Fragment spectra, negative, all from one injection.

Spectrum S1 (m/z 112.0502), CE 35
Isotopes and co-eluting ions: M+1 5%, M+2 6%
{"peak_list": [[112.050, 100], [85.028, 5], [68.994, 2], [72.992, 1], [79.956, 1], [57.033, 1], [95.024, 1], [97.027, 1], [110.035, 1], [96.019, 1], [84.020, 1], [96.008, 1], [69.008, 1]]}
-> Neutral losses: NH3 to 95.024, C2H4 to 84.020. RT = 458 s

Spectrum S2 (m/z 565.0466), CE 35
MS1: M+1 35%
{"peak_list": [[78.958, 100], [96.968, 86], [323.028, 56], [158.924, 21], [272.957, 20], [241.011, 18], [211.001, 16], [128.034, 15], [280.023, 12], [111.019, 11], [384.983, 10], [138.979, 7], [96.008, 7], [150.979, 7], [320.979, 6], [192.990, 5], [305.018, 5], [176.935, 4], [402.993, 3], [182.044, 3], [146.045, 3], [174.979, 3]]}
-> Composition C15H23N2O17P2-; not identified further. This scan alone may not settle the call. RT = 586 s

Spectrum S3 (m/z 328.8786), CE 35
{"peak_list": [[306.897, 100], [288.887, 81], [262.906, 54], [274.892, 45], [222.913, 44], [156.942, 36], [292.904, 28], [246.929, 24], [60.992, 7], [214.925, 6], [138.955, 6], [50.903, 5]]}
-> Reads as inorganic or metal-containing ion. Estimated probability 0.80. RT = 976 s

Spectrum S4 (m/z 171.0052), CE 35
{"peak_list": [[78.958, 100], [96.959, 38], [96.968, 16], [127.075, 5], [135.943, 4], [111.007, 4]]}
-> Composition C3H8O6P-; not identified further. The spectrum may be mixed. RT = 544 s

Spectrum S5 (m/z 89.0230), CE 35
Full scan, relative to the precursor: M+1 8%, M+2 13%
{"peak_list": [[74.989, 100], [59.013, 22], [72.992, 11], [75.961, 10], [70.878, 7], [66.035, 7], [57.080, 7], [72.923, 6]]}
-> Neutral losses: CH2O to 59.013. Low-mass fragments fit 66.035 C4H4N-. RT = 729 s

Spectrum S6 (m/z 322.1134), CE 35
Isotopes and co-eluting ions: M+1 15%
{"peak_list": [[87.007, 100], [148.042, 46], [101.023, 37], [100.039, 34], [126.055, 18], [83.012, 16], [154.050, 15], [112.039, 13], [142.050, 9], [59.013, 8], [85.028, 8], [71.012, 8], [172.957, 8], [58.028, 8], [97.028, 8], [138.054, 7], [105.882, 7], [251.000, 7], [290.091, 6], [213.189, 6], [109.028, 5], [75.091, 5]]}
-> Ion C12H20NO9-, likely [M-H]- of C12H21NO9; structure open. RT = 284 s

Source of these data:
Source: Mus musculus
MS platform: Thermo Q Exactive Orbitrap
Preparation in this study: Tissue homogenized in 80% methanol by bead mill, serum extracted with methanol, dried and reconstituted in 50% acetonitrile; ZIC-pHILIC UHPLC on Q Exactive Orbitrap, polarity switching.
Genotype: Akita diabetic dam
Material: fetal brain
Treatment: 13C-glucose infusion of dam for 3 hours
Health: diabetic pregnancy (hyperglycemic)
Time: embryonic day 18
Data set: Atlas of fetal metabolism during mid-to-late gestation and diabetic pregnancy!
